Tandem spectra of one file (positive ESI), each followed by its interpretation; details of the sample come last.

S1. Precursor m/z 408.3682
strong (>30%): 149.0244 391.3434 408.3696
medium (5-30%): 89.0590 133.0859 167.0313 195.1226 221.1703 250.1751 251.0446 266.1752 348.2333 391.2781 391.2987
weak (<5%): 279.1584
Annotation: [M+NH4]+ of C22H46O5; a weak lead is 2-[2-[2-(2-tetradecoxyethoxy)ethoxy]ethoxy]ethanol, CCCCCCCCCCCCCCOCCOCCOCCOCCO or something close to it. Class: Organooxygen compounds. Retention time: 160 s.
Peaks: 408.3696: C22H50NO5+ precursor; 391.3434: C22H47O5+; 195.1226: C8H19O5+
Ranked candidates for C22H46O5 [M+NH4]+: 2-[2-[2-(2-tetradecoxyethoxy)ethoxy]ethoxy]ethanol, CCCCCCCCCCCCCCOCCOCCOCCOCCO, p=61%; other, p=39%

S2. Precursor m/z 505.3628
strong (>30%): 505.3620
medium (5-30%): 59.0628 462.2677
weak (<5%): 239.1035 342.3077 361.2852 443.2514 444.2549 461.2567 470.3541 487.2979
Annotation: The ion is C29H49N2O5+. This ion alone may not settle the call. Retention time: 141 s.

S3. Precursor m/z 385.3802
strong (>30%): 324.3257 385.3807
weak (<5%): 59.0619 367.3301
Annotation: Tentative formulas, best first: C23H49N2O2+ (score 0.24, explains 49%). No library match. Retention time: 158 s.

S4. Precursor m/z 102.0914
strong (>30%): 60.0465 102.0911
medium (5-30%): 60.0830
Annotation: Ion formula probably C5H12NO+. Retention time: 160 s.

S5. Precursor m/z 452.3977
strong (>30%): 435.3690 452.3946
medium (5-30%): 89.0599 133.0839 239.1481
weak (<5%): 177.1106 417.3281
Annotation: [M+NH4]+ of C24H50O6; a weak lead is CCCCCCCCCCCCCCOCCOCCOCCOCCOCCO or something close to it. Class: Organooxygen compounds. Retention time: 158 s.
Peaks: 452.3946: C24H54NO6+ precursor; 435.3690: C24H51O6+; 239.1481: C10H23O6+
Ranked candidates for C24H50O6 [M+NH4]+: CCCCCCCCCCCCCCOCCOCCOCCOCCOCCO, p=64%; other, p=36%

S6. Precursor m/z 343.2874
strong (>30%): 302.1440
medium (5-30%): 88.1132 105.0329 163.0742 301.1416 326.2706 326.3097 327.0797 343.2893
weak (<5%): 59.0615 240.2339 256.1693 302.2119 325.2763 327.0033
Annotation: Ion formula probably C20H39O4+. A better scan would help confirm this. Much of the strong signal is not assigned to this ion. Retention time: 143 s.

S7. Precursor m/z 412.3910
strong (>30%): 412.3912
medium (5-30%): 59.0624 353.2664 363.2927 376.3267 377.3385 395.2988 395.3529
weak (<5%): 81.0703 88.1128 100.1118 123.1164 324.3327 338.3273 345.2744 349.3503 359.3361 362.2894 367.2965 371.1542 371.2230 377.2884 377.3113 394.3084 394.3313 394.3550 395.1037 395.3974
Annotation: Fragments with one fitting formula: 123.1164 C9H15+, 100.1118 C6H14N+, 88.1128 C5H14N+, 81.0703 C6H9+. Formula: undetermined. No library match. Retention time: 156 s.

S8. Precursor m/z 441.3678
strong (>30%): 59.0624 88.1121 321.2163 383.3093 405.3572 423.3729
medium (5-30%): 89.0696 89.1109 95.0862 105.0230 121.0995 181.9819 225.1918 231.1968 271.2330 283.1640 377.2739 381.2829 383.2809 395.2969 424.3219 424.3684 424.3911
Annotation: Fragments with one fitting formula: 95.0862 C7H11+, 88.1121 C5H14N+. Formula: undetermined. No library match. Retention time: 163 s.

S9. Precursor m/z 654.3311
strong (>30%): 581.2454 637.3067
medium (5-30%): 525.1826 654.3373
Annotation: Tentatively CC(C)(C)c1ccc(OP2(=O)OCC3(CO2)COP(=O)(Oc2ccc(C(C)(C)C)cc2C(C)(C)C)OC3)c(C(C)(C)C)c1 (C33H50O8P2, [M+NH4]+). Retention time: 157 s.
Peaks: 654.3373: C33H54NO8P2+ precursor; 637.3067: C33H51O8P2+; 581.2454: C29H43O8P2+; 525.1826: C25H35O8P2+
Ranked candidates for C33H50O8P2 [M+NH4]+: CC(C)(C)c1ccc(OP2(=O)OCC3(CO2)COP(=O)(Oc2ccc(C(C)(C)C)cc2C(C)(C)C)OC3)c(C(C)(C)C)c1, p=63%; other, p=37%

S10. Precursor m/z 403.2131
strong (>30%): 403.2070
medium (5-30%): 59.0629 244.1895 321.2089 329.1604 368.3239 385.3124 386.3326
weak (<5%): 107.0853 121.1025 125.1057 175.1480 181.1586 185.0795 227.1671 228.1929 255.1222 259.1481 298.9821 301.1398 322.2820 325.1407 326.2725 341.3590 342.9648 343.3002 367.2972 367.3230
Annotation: Fragments with one fitting formula: 107.0853 C8H11+. Formula: undetermined. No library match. Retention time: 152 s.

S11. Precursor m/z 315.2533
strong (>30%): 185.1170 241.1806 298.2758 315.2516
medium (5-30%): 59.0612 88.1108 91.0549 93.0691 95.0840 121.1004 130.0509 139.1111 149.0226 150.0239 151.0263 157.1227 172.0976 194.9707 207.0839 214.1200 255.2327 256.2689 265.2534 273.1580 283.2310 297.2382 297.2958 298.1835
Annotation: Tentatively Dibutyl sebacate, CCCCOC(=O)CCCCCCCCC(=O)OCCCC (C18H34O4, [M+H]+). Class: Fatty Acyls. Retention time: 142 s.
Peaks: 315.2516: C18H35O4+ precursor; 255.2327: C16H31O2+; 241.1806: C14H25O3+; 185.1170: C10H17O3+; 157.1227: C9H17O2+; 139.1111: C9H15O+; 121.1004: C9H13+; 93.0691: C7H9+; 91.0549: C7H7+
Ranked candidates for C18H34O4 [M+H]+: Dibutyl sebacate, CCCCOC(=O)CCCCCCCCC(=O)OCCCC, p=58%; other, p=42%

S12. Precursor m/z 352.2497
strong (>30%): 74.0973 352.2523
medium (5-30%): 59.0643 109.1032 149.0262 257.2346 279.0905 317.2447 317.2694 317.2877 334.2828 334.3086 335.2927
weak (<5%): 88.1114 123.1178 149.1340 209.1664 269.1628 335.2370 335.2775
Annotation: Fragments with one fitting formula: 74.0973 C4H12N+. Tentative formulas, best first: C20H34NO4+ (score 0.30, explains 38%). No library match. Retention time: 160 s.

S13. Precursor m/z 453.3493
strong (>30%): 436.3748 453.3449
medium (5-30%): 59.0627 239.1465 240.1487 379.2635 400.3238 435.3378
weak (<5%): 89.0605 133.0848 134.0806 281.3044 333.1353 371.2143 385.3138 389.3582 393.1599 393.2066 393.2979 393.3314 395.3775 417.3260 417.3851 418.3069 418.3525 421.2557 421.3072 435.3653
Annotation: Precursor loses H2O to 435.3378. Fragments with one fitting formula: 134.0806 C5H12NO3+, 89.0605 C4H9O2+. Formula: undetermined. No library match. Retention time: 153 s.

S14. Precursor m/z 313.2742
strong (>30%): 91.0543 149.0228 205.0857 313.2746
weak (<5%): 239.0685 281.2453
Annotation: The ion is C19H37O3+. A better scan would help confirm this. Retention time: 155 s.

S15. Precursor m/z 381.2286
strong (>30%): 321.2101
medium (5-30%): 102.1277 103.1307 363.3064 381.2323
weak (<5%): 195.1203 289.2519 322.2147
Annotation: Fragments with one fitting formula: 102.1277 C6H16N+. Tentative formulas, best first: C22H29N4O2+ (score 0.33, explains 55%). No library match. Retention time: 150 s.

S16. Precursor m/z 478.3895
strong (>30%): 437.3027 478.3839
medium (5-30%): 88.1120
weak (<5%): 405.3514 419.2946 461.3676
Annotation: Ion formula probably C29H52NO4+. A better scan would help confirm this. Retention time: 161 s.

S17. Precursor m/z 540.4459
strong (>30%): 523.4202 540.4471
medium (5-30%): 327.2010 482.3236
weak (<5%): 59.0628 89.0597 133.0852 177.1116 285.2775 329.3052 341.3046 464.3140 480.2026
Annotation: [M+NH4]+ of C28H58O8; a weak lead is CCCCCCCCCCCCCCOCCOCCOCCOCCOCCOCCOCCO or something close to it. Class: Organooxygen compounds. Retention time: 149 s.
Peaks: 540.4471: C28H62NO8+ precursor; 523.4202: C28H59O8+; 327.2010: C14H31O8+; 285.2775: C18H37O2+
Ranked candidates for C28H58O8 [M+NH4]+: CCCCCCCCCCCCCCOCCOCCOCCOCCOCCOCCOCCO, p=61%; other, p=39%

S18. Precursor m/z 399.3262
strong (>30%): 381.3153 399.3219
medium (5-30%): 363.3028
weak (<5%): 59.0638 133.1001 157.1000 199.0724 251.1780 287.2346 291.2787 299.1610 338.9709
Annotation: Precursor loses H2O to 381.3153, 2 H2O to 363.3028. Tentative formulas, best first: C27H43O2+ (score 0.95, explains 44%). Under C27H43O2+: main product ions: 381.3153 C27H41O+, 363.3028 C27H39+. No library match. Retention time: 156 s.

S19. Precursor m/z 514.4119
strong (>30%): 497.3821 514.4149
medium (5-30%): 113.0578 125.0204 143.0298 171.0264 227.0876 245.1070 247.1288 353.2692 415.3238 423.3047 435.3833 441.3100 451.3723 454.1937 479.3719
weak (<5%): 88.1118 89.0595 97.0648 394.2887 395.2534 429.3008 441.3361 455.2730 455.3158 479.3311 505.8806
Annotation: Precursor loses H2O + NH3 to 479.3719. Fragments with one fitting formula: 88.1118 C5H14N+. Formula: undetermined. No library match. Retention time: 164 s.

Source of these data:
Sample origin: Mus musculus
Sample metadata: material: macrophages; method: QTOF positive mode; genotype: RAGE knockout; treatment: BSA (control)
Title: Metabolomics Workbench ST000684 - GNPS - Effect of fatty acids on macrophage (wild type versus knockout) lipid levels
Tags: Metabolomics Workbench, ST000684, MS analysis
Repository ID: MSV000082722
